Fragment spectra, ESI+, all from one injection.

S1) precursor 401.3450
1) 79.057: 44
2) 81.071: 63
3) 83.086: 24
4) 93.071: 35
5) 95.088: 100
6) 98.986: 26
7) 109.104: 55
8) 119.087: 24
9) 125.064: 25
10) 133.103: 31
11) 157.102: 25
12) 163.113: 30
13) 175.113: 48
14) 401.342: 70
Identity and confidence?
Fragments with one fitting formula: 93.071 C7H9+, 83.086 C6H11+, 81.071 C6H9+. RT 263 s.

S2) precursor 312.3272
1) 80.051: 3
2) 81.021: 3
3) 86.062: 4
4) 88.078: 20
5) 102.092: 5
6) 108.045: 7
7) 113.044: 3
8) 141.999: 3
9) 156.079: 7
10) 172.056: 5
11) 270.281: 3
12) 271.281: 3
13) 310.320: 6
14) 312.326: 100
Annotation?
Best ion formula, uncertain: C20H42NO+. This scan alone may not settle the call. RT 274 s.

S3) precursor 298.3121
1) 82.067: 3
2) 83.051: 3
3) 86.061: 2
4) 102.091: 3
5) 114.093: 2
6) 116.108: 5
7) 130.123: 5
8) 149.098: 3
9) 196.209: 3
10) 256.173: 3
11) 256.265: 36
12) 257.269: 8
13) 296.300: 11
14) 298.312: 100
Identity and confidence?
C19H40NO+; most likely C19H39NO as [M+H]+. No structure assigned. (p = 0.89). RT 260 s.
Ranked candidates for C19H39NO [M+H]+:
- Hexadecanoic acid propylamide, CCCCCCCCCCCCCCCC(=O)NCCC, p=0.34
- Palmitoylisopropylamide, CCCCCCCCCCCCCCCC(=O)NC(C)C, p=0.06
- other, p=0.60
Annotated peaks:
- 83.051 C5H7O+
- 86.061 C4H8NO+
- 102.091 C5H12NO+ (loss of C14H28)
- 116.108 C6H14NO+ (loss of C13H26)
- 130.123 C7H16NO+ (loss of C12H24)
- 256.265 C16H34NO+ (loss of C3H6)
- 298.312 precursor

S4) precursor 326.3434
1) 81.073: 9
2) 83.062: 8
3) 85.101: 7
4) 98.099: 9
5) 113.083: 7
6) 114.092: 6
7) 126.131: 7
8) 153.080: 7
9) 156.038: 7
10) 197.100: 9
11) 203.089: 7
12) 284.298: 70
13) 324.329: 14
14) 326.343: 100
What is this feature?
Ion formula C21H44NO+; adduct and structure open. This scan alone may not settle the call. RT 292 s.

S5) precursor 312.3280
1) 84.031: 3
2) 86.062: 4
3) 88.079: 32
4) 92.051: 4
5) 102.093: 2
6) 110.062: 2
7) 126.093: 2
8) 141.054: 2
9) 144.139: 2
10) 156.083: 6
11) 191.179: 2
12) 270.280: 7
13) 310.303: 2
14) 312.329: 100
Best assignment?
Best ion formula, uncertain: C20H42NO+. This scan alone may not settle the call. RT 271 s.

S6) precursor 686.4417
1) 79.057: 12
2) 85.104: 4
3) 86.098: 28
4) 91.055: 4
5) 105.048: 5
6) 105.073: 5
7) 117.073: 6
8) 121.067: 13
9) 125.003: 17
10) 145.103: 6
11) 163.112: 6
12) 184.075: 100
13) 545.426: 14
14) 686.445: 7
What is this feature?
Best ion formula, uncertain: C36H65NO9P+. This scan alone may not settle the call. (p = 0.79). RT 240 s.
Annotated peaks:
- 91.055 C7H7+
- 163.112 C11H15O+
- 545.426 C34H57O5+ (loss of C2H8NO4P)
- 686.445 precursor

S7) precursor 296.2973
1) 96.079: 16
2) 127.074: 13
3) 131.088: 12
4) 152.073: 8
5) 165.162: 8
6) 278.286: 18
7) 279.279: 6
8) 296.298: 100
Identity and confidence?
Best ion formula, uncertain: C19H38NO+. This scan alone may not settle the call. RT 247 s.

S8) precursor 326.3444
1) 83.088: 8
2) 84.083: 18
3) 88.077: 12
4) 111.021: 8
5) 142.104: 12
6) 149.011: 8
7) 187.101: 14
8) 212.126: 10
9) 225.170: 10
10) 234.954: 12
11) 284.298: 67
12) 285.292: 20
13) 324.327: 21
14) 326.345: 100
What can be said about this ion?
Best ion formula, uncertain: C21H44NO+. RT 290 s.

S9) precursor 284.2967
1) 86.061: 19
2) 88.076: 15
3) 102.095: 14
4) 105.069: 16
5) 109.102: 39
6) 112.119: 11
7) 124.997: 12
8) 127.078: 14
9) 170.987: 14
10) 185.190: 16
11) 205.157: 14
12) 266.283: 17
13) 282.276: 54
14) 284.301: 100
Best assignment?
Fragments with one fitting formula: 88.076 C4H10NO+, 86.061 C4H8NO+. RT 279 s.

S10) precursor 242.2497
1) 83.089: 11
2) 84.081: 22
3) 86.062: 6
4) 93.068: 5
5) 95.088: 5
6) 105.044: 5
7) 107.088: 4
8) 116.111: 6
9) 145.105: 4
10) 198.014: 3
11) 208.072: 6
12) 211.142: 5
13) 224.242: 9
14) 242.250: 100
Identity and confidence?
Best ion formula, uncertain: C15H32NO+. This scan alone may not settle the call. RT 246 s.

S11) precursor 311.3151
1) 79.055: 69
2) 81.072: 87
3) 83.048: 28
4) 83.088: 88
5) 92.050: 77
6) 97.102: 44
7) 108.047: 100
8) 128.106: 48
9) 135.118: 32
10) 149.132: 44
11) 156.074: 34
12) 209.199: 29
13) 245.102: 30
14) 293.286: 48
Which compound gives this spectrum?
Fragments with one fitting formula: 97.102 C7H13+, 92.050 C6H6N+, 79.055 C6H7+. RT 258 s.

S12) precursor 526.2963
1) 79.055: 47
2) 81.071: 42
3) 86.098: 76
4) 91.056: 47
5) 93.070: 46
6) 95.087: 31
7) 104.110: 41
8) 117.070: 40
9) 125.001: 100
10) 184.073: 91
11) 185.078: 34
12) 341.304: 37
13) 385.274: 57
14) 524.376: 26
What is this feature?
Best ion formula, uncertain: C27H45NO7P+. (p = 0.52). RT 261 s.
Annotated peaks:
- 79.055 C6H7+
- 81.071 C6H9+
- 86.098 C5H12N+
- 93.070 C7H9+
- 117.070 C9H9+
- 184.073 C5H15NO4P+
- 341.304 C21H41O3+ (loss of C6H4NO4P)
- 385.274 C25H37O3+ (loss of C2H8NO4P)

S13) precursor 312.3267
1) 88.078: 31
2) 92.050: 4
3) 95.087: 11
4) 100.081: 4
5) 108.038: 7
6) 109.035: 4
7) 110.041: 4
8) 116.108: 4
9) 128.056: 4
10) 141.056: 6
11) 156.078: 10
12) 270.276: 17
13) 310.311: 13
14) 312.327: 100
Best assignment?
Best ion formula, uncertain: C20H42NO+. This scan alone may not settle the call. RT 272 s.

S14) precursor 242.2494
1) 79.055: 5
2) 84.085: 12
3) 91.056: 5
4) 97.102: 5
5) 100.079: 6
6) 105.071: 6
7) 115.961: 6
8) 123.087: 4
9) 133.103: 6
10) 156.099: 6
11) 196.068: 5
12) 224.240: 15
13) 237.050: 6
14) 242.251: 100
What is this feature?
Neutral losses: H2O to 224.240. Fragments with one fitting formula: 97.102 C7H13+. RT 245 s.

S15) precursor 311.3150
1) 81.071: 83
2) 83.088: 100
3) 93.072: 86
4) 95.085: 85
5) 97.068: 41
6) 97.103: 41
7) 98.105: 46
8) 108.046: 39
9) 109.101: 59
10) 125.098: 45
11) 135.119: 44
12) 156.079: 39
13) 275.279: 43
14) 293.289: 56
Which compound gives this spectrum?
Fragments with one fitting formula: 109.101 C8H13+, 97.103 C7H13+, 81.071 C6H9+. RT 255 s.

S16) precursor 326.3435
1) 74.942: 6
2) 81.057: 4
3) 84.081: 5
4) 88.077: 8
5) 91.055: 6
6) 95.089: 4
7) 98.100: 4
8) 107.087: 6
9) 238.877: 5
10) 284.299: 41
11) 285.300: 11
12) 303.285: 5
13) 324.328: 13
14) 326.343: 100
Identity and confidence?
Best ion formula, uncertain: C21H44NO+. RT 291 s.

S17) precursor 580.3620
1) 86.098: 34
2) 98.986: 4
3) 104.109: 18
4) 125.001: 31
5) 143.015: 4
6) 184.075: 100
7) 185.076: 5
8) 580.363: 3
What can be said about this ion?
C28H55NO9P+; most likely C28H54NO9P as [M+H]+. No structure assigned. This scan alone may not settle the call. (p = 0.79). RT 241 s.
Annotated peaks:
- 86.098 C5H12N+
- 104.109 C5H14NO+
- 184.075 C12H10NO+
- 580.363 precursor

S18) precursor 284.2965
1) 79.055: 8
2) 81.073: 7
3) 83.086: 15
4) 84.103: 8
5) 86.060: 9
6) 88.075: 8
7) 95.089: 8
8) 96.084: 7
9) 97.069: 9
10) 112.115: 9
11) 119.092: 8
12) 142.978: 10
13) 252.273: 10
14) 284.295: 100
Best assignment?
C18H38NO+; most likely C18H37NO as [M+H]+. No structure assigned. RT 280 s.

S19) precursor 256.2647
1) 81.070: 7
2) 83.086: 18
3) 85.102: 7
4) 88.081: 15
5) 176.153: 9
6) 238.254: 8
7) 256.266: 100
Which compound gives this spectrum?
C16H34NO+; most likely C16H33NO as [M+H]+. No structure assigned. (p = 0.79). RT 271 s.
Annotated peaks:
- 81.070 C6H9+ (loss of C10H25NO)
- 83.086 C6H11+ (loss of C10H23NO)
- 85.102 C6H13+ (loss of C10H21NO)
- 238.254 C16H32N+ (loss of H2O)
- 256.266 precursor

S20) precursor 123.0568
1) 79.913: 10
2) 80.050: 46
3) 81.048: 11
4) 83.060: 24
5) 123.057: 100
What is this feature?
[M+H]+ of C6H6N2O, probably Nicotinamide, NC(=O)c1cccnc1. This scan alone may not settle the call. (p = 0.75). RT 270 s.
Ranked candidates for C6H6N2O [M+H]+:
- Nicotinamide, NC(=O)c1cccnc1, p=0.75
- Isonicotinamide, NC(=O)c1ccncc1, p=0.05
- other, p=0.20
Annotated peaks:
- 80.050 C5H6N+ (loss of HNCO)
- 123.057 precursor

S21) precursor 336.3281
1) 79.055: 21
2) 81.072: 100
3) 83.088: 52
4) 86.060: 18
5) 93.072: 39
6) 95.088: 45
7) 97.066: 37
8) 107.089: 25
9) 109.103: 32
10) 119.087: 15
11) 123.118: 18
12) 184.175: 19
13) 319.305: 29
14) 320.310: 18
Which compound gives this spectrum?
Ion formula C22H42NO+; adduct and structure open. This scan alone may not settle the call. Some main peaks are unassigned, so the spectrum may be mixed. RT 263 s.

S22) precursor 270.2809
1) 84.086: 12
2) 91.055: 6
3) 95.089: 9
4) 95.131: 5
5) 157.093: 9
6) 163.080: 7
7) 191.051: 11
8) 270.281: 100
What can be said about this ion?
Ion formula C17H36NO+; adduct and structure open. This scan alone may not settle the call. RT 276 s.

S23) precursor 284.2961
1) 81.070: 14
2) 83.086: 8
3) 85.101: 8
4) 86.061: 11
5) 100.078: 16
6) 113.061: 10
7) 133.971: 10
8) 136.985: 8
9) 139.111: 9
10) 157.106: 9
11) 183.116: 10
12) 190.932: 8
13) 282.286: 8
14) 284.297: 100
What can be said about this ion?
Best ion formula, uncertain: C18H38NO+. This scan alone may not settle the call. RT 262 s.

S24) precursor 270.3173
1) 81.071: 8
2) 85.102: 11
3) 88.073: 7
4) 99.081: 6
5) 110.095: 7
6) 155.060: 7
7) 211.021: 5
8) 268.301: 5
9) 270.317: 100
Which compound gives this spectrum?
Best ion formula, uncertain: C18H40N+. RT 240 s.

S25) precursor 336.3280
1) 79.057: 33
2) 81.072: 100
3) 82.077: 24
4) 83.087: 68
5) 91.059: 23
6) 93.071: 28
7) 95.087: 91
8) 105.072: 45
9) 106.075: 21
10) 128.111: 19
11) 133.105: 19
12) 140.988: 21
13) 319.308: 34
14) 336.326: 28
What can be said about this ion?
Best ion formula, uncertain: C22H42NO+. Some main peaks are unassigned, so the spectrum may be mixed. RT 266 s.

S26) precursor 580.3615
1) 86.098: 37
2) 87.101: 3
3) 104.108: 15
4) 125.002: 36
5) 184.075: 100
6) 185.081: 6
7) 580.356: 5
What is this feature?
C28H55NO9P+; most likely C28H54NO9P as [M+H]+. No structure assigned. This scan alone may not settle the call. (p = 0.81). RT 238 s.
Annotated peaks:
- 104.108 C5H14NO+
- 580.356 precursor

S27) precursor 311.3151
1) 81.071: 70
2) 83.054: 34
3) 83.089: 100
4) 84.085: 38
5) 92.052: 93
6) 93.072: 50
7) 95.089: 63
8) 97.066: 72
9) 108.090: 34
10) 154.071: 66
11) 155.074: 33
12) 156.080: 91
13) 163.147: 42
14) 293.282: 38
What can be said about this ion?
Fragments with one fitting formula: 81.071 C6H9+. RT 259 s.

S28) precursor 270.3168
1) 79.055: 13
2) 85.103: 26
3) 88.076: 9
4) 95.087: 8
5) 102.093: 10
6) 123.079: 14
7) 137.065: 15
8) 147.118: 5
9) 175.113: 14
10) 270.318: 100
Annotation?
Best ion formula, uncertain: C18H40N+. This scan alone may not settle the call. RT 242 s.

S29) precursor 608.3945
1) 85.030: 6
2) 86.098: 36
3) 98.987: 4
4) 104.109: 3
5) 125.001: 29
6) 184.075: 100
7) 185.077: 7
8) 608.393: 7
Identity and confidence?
Tentatively the lipid PC 22:1;O (C30H58NO9P, [M+H]+). (p = 0.64). RT 238 s.
Annotated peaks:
- 85.030 C4H5O2+
- 608.393 precursor

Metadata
Source: Mus musculus
Acquired on: maXis
Sample: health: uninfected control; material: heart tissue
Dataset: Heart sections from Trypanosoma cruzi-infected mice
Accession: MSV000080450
